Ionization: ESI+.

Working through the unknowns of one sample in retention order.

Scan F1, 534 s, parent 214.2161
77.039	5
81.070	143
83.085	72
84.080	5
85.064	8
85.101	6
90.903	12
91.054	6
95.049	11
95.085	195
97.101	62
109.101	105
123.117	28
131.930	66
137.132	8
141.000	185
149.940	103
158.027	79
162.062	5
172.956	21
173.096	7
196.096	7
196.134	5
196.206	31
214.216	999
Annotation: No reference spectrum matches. No formula scored well. Small ions: 97.101 C7H13+, 83.085 C6H11+.

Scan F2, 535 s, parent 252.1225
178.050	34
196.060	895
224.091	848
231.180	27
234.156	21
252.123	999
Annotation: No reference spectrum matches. No formula scored well.

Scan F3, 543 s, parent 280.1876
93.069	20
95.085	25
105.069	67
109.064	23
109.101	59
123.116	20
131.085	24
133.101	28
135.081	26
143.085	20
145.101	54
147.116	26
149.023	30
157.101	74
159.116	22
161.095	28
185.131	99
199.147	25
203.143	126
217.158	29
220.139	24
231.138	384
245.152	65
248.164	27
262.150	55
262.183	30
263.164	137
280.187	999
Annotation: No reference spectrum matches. No formula scored well. Small ions: 123.116 C9H15+, 109.101 C8H13+, 95.085 C7H11+.

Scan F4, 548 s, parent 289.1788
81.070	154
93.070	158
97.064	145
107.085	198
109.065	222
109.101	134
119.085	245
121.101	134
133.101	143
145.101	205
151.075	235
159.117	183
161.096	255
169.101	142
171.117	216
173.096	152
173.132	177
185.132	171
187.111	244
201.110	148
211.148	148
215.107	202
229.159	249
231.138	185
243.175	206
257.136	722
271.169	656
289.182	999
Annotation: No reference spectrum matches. No formula scored well. Small ions: 173.132 C13H17+, 171.117 C13H15+, 169.101 C13H13+, 159.117 C12H15+, 121.101 C9H13+, 119.085 C9H11+, 109.101 C8H13+, 109.065 C7H9O+, 107.085 C8H11+, 97.064 C6H9O+, 93.070 C7H9+, 81.070 C6H9+.

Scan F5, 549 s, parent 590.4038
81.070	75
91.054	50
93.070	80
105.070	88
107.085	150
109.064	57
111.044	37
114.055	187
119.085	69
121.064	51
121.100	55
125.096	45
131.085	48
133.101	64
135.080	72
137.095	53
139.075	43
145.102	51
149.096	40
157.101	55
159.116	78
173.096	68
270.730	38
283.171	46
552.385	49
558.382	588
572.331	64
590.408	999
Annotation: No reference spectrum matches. No formula scored well. Small ions: 159.116 C12H15+, 157.101 C12H13+, 149.096 C10H13O+, 137.095 C9H13O+, 135.080 C9H11O+, 131.085 C10H11+, 125.096 C8H13O+, 121.100 C9H13+, 119.085 C9H11+, 114.055 C5H8NO2+, 111.044 C6H7O2+, 109.064 C7H9O+, 107.085 C8H11+, 105.070 C8H9+, 93.070 C7H9+, 91.054 C7H7+, 81.070 C6H9+.

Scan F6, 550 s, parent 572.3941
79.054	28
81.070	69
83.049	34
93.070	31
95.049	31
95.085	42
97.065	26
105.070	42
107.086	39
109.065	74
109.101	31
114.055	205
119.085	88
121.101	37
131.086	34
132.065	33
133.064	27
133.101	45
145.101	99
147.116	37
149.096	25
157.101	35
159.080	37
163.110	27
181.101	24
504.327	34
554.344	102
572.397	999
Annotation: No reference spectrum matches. No formula scored well. Small ions: 149.096 C10H13O+, 147.116 C11H15+, 132.065 C5H10NO3+, 131.086 C10H11+, 121.101 C9H13+, 119.085 C9H11+, 114.055 C5H8NO2+, 109.101 C8H13+, 109.065 C7H9O+, 107.086 C8H11+, 105.070 C8H9+, 97.065 C6H9O+, 95.085 C7H11+, 95.049 C6H7O+, 93.070 C7H9+, 83.049 C5H7O+, 81.070 C6H9+, 79.054 C6H7+.

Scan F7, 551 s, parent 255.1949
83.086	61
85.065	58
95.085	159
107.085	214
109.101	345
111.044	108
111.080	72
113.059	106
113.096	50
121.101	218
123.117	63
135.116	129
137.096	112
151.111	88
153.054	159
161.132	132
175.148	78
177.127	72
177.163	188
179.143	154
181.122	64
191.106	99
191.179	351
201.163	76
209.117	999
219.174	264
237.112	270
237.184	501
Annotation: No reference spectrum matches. No formula scored well. Small ions: 151.111 C10H15O+, 137.096 C9H13O+, 135.116 C10H15+, 123.117 C9H15+, 121.101 C9H13+, 113.059 C6H9O2+, 111.080 C7H11O+, 111.044 C6H7O2+, 109.101 C8H13+, 107.085 C8H11+, 95.085 C7H11+, 85.065 C5H9O+, 83.086 C6H11+.

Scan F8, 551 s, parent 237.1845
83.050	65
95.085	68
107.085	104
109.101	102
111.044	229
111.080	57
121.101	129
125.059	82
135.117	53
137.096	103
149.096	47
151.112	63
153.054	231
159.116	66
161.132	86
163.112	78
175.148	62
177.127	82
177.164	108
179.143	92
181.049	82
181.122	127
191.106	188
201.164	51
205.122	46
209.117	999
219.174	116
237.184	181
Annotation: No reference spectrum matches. No formula scored well. Small ions: 163.112 C11H15O+, 161.132 C12H17+, 151.112 C10H15O+, 137.096 C9H13O+, 135.117 C10H15+, 125.059 C7H9O2+, 121.101 C9H13+, 111.080 C7H11O+, 111.044 C6H7O2+, 109.101 C8H13+, 107.085 C8H11+, 95.085 C7H11+.

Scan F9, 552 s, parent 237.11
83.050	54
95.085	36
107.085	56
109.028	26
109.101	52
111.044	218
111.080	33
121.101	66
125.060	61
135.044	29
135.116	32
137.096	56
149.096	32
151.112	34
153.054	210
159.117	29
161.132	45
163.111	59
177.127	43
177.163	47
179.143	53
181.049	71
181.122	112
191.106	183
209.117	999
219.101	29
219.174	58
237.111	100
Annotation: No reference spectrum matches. No formula scored well. Small ions: 163.111 C11H15O+, 153.054 C8H9O3+, 137.096 C9H13O+, 125.060 C7H9O2+, 121.101 C9H13+, 111.044 C6H7O2+, 109.101 C8H13+, 107.085 C8H11+.

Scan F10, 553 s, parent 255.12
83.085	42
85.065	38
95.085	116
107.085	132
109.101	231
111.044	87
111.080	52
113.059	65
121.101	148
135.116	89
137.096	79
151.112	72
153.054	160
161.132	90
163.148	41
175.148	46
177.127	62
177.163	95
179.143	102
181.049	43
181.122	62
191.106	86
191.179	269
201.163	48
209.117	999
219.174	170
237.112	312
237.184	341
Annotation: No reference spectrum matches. No formula scored well. Small ions: 113.059 C6H9O2+, 111.080 C7H11O+, 109.101 C8H13+, 95.085 C7H11+.

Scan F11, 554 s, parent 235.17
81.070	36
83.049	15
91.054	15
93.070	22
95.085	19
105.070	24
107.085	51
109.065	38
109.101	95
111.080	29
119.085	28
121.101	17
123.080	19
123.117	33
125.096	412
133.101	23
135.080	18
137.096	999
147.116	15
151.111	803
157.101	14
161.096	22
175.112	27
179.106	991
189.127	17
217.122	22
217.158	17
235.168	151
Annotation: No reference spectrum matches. No formula scored well. Small ions: 151.111 C10H15O+, 137.096 C9H13O+, 125.096 C8H13O+, 109.101 C8H13+, 107.085 C8H11+.

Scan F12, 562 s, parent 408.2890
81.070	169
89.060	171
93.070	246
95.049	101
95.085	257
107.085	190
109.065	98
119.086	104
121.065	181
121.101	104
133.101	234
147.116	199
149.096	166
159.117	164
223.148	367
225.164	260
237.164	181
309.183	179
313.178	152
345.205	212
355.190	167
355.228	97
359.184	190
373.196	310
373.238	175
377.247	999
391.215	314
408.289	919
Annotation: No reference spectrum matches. No formula scored well. Small ions: 159.117 C12H15+, 149.096 C10H13O+, 147.116 C11H15+, 121.101 C9H13+, 121.065 C8H9O+, 119.086 C9H11+, 109.065 C7H9O+, 107.085 C8H11+, 95.085 C7H11+, 95.049 C6H7O+, 93.070 C7H9+, 89.060 C4H9O2+, 81.070 C6H9+. Possible markers: 89.060 (polyethylene glycol unit).

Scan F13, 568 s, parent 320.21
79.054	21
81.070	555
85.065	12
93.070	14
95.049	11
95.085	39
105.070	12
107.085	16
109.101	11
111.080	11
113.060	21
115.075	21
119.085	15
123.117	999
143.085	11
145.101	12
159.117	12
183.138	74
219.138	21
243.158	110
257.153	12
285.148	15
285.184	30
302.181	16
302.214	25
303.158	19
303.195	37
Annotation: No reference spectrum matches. No formula scored well. Small ions: 123.117 C9H15+, 81.070 C6H9+.

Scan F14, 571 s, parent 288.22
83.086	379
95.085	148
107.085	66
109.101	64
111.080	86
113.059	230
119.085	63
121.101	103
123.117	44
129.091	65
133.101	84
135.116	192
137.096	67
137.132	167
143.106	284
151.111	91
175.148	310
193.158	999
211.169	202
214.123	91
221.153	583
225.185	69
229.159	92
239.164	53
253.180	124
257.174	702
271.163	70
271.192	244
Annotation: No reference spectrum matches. No formula scored well. Small ions: 137.132 C10H17+, 109.101 C8H13+, 95.085 C7H11+, 83.086 C6H11+.

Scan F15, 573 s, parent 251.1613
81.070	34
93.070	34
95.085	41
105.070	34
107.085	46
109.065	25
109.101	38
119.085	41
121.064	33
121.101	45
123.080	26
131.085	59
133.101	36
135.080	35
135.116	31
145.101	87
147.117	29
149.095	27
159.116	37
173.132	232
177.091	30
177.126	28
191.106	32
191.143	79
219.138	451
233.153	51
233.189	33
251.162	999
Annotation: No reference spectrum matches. No formula scored well. Small ions: 109.101 C8H13+, 95.085 C7H11+, 81.070 C6H9+.

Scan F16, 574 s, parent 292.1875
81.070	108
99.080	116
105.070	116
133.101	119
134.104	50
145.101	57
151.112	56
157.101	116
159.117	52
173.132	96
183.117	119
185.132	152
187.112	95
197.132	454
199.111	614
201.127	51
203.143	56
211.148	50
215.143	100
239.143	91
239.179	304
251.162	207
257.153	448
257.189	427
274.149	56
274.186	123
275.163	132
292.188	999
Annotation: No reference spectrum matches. No formula scored well. Small ions: 151.112 C10H15O+, 99.080 C6H11O+, 81.070 C6H9+.

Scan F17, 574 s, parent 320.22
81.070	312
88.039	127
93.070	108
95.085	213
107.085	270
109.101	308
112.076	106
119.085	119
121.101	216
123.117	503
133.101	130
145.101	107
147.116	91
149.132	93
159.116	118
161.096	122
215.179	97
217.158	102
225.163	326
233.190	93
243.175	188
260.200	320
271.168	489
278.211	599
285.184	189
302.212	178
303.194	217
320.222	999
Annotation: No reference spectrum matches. No formula scored well. Small ions: 159.116 C12H15+, 149.132 C11H17+, 123.117 C9H15+, 121.101 C9H13+, 119.085 C9H11+, 112.076 C6H10NO+, 109.101 C8H13+, 107.085 C8H11+, 95.085 C7H11+, 93.070 C7H9+, 88.039 C3H6NO2+, 81.070 C6H9+.

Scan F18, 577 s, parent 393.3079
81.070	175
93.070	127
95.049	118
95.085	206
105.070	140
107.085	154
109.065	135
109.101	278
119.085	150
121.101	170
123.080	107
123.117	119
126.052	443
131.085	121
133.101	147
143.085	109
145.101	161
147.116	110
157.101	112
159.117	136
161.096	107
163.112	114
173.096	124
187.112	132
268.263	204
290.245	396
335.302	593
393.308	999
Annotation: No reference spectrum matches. No formula scored well. Small ions: 163.112 C11H15O+, 159.117 C12H15+, 157.101 C12H13+, 147.116 C11H15+, 143.085 C11H11+, 131.085 C10H11+, 123.117 C9H15+, 123.080 C8H11O+, 121.101 C9H13+, 119.085 C9H11+, 109.101 C8H13+, 109.065 C7H9O+, 107.085 C8H11+, 105.070 C8H9+, 95.085 C7H11+, 95.049 C6H7O+, 93.070 C7H9+, 81.070 C6H9+.

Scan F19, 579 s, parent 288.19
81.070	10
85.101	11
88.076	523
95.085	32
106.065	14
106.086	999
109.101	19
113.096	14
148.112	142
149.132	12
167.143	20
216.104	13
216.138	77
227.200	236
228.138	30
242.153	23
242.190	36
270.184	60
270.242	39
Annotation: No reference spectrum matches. No formula scored well. Small ions: 106.086 C4H12NO2+, 88.076 C4H10NO+.
